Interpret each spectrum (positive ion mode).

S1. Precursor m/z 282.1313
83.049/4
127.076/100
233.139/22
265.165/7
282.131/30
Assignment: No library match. No confident formula. Low-mass fragments fit 127.076 C7H11O2+. Eluted at 5.1 min.

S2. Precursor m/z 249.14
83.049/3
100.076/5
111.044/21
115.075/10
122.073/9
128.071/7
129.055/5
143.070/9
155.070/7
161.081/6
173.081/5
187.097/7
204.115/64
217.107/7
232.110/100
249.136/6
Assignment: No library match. No confident formula. Low-mass fragments fit 128.071 C6H10NO2+. Eluted at 4.8 min.

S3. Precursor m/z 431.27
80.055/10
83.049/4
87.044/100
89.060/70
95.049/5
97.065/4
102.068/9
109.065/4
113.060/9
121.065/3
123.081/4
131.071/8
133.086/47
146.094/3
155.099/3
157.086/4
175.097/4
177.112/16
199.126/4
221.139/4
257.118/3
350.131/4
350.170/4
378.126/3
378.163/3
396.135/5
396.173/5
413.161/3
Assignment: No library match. No confident formula. Low-mass fragments fit 133.086 C6H13O3+, 131.071 C6H11O3+, 113.060 C6H9O2+, 95.049 C6H7O+, 89.060 C4H9O2+, 87.044 C4H7O2+. Eluted at 5.0 min.

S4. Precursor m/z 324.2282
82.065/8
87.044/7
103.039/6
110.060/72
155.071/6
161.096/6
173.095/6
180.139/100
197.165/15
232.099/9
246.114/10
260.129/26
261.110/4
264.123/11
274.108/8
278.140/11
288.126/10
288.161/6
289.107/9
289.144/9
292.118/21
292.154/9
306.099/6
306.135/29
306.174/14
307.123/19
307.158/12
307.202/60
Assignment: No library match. No confident formula. Low-mass fragments fit 155.071 C8H11O3+, 110.060 C6H8NO+, 103.039 C4H7O3+, 87.044 C4H7O2+, 82.065 C5H8N+. Eluted at 4.7 min.

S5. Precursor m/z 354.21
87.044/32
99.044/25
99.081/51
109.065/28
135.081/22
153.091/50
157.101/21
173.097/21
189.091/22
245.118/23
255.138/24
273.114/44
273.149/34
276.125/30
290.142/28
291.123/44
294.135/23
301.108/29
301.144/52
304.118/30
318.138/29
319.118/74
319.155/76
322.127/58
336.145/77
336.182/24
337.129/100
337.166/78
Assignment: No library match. No confident formula. Low-mass fragments fit 135.081 C9H11O+, 109.065 C7H9O+, 99.081 C6H11O+, 99.044 C5H7O2+, 87.044 C4H7O2+. Eluted at 4.9 min.

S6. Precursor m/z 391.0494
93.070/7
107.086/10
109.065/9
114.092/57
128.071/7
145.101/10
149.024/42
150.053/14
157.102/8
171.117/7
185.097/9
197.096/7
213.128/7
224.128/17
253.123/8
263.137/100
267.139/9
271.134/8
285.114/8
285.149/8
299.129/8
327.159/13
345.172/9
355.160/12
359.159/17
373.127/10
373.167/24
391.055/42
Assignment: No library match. No confident formula. Low-mass fragments fit 171.117 C13H15+, 157.102 C12H13+, 145.101 C11H13+, 128.071 C6H10NO2+, 114.092 C6H12NO+, 109.065 C7H9O+, 107.086 C8H11+, 93.070 C7H9+. Eluted at 5.6 min.

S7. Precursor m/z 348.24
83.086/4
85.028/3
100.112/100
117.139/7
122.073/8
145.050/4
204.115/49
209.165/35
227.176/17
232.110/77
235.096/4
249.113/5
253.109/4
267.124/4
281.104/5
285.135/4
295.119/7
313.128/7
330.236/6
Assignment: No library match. No confident formula. Low-mass fragments fit 117.139 C6H17N2+, 100.112 C6H14N+. Eluted at 4.6 min.

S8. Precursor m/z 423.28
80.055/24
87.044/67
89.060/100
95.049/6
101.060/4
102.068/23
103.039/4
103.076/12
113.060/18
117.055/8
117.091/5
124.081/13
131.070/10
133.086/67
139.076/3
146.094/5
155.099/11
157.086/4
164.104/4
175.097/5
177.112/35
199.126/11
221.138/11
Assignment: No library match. No confident formula. Low-mass fragments fit 133.086 C6H13O3+, 131.070 C6H11O3+, 117.055 C5H9O3+, 113.060 C6H9O2+, 103.076 C5H11O2+, 95.049 C6H7O+, 89.060 C4H9O2+, 87.044 C4H7O2+. Eluted at 5.8 min.

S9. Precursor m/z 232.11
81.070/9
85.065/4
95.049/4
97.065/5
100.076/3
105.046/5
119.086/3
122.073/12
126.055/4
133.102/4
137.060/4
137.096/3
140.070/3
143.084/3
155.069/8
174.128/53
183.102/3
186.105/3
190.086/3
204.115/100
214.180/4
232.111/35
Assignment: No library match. No confident formula. Low-mass fragments fit 81.070 C6H9+. Eluted at 4.8 min.

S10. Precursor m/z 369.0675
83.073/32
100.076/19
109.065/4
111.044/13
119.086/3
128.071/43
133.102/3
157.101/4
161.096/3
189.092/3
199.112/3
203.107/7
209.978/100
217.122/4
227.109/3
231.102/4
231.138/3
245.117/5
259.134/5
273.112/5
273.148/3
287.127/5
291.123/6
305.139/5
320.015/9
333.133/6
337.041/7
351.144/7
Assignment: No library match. No confident formula. Low-mass fragments fit 128.071 C6H10NO2+, 111.044 C6H7O2+, 100.076 C5H10NO+. Eluted at 5.6 min.

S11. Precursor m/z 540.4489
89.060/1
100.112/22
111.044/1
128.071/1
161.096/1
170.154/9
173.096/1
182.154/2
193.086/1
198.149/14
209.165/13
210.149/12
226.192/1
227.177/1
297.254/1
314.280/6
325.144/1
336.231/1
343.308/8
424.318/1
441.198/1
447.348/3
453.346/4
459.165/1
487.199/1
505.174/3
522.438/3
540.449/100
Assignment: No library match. No confident formula. Low-mass fragments fit 170.154 C10H20NO+, 128.071 C6H10NO2+, 111.044 C6H7O2+, 100.112 C6H14N+, 89.060 C4H9O2+. Eluted at 5.5 min.

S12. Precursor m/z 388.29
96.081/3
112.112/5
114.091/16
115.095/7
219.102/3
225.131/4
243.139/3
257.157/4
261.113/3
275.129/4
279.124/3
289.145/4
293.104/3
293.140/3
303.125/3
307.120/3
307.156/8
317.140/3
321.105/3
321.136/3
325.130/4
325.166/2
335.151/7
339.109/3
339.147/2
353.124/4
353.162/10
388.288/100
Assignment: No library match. No confident formula. Low-mass fragments fit 114.091 C6H12NO+, 112.112 C7H14N+, 96.081 C6H10N+. Eluted at 5.4 min.

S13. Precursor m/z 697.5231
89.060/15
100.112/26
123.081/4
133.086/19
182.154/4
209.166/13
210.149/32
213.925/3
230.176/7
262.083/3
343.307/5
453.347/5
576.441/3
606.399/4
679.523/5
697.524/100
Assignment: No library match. No confident formula. Low-mass fragments fit 133.086 C6H13O3+, 123.081 C8H11O+, 100.112 C6H14N+, 89.060 C4H9O2+. Eluted at 4.7 min.

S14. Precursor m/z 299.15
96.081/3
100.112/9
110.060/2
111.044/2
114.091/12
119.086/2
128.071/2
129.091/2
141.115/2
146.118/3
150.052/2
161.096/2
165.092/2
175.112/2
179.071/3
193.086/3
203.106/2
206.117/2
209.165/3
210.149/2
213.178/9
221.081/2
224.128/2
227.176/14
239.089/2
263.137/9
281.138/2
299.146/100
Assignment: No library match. No confident formula. Low-mass fragments fit 165.092 C10H13O2+, 146.118 C7H16NO2+, 129.091 C7H13O2+, 119.086 C9H11+, 114.091 C6H12NO+, 111.044 C6H7O2+, 110.060 C6H8NO+, 100.112 C6H14N+, 96.081 C6H10N+. Eluted at 5.0 min.

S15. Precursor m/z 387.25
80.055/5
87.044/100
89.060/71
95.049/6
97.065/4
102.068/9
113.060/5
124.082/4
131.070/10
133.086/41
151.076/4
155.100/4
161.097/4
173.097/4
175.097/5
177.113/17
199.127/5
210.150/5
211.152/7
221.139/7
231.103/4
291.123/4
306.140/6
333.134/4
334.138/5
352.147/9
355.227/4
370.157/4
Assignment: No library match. No confident formula. Low-mass fragments fit 133.086 C6H13O3+, 131.070 C6H11O3+, 113.060 C6H9O2+, 95.049 C6H7O+, 89.060 C4H9O2+, 87.044 C4H7O2+. Eluted at 4.8 min.

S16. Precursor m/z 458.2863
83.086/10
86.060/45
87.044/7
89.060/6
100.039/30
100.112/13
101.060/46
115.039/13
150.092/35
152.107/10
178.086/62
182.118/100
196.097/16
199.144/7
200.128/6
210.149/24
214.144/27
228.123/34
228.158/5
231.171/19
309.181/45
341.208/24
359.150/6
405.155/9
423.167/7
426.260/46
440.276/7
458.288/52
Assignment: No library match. No confident formula. Low-mass fragments fit 152.107 C9H14NO+, 150.092 C9H12NO+, 115.039 C5H7O3+, 101.060 C5H9O2+, 100.112 C6H14N+, 100.039 C4H6NO2+, 89.060 C4H9O2+, 87.044 C4H7O2+, 86.060 C4H8NO+, 83.086 C6H11+. Eluted at 5.2 min.

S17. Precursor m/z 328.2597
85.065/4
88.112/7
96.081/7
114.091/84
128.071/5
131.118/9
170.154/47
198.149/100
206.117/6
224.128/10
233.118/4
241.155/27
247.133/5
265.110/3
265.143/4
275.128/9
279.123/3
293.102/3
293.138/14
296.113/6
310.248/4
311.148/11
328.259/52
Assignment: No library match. No confident formula. Low-mass fragments fit 170.154 C10H20NO+, 131.118 C6H15N2O+, 114.091 C6H12NO+, 96.081 C6H10N+, 88.112 C5H14N+. Eluted at 5.3 min.

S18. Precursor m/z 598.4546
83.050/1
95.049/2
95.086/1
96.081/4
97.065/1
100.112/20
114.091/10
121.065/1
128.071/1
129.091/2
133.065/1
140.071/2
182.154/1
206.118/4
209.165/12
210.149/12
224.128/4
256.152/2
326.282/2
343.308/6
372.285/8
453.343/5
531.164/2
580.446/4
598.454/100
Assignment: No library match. No confident formula. Low-mass fragments fit 140.071 C7H10NO2+, 129.091 C7H13O2+, 128.071 C6H10NO2+, 121.065 C8H9O+, 114.091 C6H12NO+, 100.112 C6H14N+, 97.065 C6H9O+, 96.081 C6H10N+, 95.086 C7H11+, 95.049 C6H7O+, 83.050 C5H7O+. Eluted at 5.0 min.

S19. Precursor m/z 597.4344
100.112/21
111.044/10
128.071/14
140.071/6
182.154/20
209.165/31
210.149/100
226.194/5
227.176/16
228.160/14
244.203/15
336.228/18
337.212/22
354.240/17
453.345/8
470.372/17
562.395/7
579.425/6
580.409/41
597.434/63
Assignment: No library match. No confident formula. Low-mass fragments fit 140.071 C7H10NO2+, 128.071 C6H10NO2+, 111.044 C6H7O2+, 100.112 C6H14N+. Eluted at 4.5 min.

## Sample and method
Source given for the study: environmental samples
Instrument: Q Exactive
This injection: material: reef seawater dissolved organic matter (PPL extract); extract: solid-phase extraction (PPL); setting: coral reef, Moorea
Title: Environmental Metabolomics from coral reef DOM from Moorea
